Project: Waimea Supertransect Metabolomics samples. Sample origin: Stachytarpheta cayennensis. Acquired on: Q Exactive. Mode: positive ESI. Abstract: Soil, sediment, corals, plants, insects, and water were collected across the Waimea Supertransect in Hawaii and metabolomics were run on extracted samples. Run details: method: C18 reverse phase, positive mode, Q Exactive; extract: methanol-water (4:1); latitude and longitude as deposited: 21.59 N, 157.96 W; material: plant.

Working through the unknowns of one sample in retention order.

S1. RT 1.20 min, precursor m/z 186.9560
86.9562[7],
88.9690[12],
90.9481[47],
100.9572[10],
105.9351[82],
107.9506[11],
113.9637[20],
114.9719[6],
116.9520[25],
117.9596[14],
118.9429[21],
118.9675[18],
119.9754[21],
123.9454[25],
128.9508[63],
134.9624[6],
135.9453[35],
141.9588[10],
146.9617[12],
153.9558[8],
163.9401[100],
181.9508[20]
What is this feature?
Likely inorganic or metal-containing ion.

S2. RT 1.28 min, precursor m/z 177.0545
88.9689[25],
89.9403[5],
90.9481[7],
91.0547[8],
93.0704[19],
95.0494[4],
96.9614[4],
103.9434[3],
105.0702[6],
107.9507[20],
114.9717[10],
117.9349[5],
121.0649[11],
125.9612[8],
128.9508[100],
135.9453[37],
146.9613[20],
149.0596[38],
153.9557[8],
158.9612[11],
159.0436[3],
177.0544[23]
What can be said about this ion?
Tentative composition C10H9O3+. Some main peaks are unassigned, so the spectrum may be mixed.

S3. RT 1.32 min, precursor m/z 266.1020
84.9603[2],
143.8816[1],
162.0546[1] (C9H8NO2+ (C4H8O3 lost)),
164.0704[1] (C9H10NO2+ (C4H6O3 lost)),
186.1253[1],
188.0705[4] (C11H10NO2+ (C2H6O3 lost)),
206.0818[5] (C11H12NO3+ (C2H4O2 lost)),
216.0654[4] (C12H10NO3+ (CH6O2 lost)),
218.1259[1],
219.8982[2],
220.9065[1],
234.0755[11] (C12H12NO4+ (CH4O lost)),
237.9088[3],
248.0914[14] (C13H14NO4+ (H2O lost)),
248.1154[1],
266.1021[100] (precursor)
What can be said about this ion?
Ion C13H16NO5+, likely [M+H]+ of C13H15NO5; structure open.

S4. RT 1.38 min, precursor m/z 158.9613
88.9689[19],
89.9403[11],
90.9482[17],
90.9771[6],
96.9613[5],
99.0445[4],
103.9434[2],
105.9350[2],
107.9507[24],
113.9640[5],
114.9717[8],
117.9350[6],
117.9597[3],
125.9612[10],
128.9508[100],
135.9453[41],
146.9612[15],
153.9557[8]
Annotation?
Likely inorganic or metal-containing ion.

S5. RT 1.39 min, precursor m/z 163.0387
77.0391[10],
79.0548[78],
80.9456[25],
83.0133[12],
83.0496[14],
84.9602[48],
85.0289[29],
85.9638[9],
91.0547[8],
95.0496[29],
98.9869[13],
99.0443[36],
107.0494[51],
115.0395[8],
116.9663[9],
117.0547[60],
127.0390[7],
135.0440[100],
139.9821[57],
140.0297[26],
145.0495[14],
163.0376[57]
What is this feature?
Precursor loses CO to 135.0440. Small ions: 115.0395 C5H7O3+, 107.0494 C7H7O+, 99.0443 C5H7O2+, 95.0496 C6H7O+, 91.0547 C7H7+, 85.0289 C4H5O2+, 83.0496 C5H7O+, 83.0133 C4H3O2+, 77.0391 C6H5+.

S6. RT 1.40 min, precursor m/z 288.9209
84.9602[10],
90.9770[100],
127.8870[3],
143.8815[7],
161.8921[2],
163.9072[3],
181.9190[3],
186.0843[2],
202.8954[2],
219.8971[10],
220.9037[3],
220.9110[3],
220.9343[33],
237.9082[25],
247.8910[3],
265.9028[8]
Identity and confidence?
Likely inorganic or metal-containing ion.

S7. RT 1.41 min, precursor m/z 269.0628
111.0808[2],
149.0208[23] (C6H6NaO3+ (C4H8O4 lost)),
158.9639[2],
167.0314[2],
185.0771[2],
200.9742[6],
251.0522[74] (C10H12NaO6+ (H2O lost)),
251.0775[4],
269.0627[100] (precursor)
Identity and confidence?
Tentative composition C10H14NaO7+. This scan alone may not settle the call.
Structure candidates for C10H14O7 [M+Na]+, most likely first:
0.16 1-(furan-2-yl)-2,3,4,5,6-pentahydroxyhexan-1-one, O=C(c1ccco1)C(O)C(O)C(O)C(O)CO
0.84 something else

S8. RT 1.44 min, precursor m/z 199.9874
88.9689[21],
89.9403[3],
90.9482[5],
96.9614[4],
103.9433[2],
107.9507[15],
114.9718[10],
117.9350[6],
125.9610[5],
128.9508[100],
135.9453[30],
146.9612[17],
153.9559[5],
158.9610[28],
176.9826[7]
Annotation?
Likely inorganic or metal-containing ion.
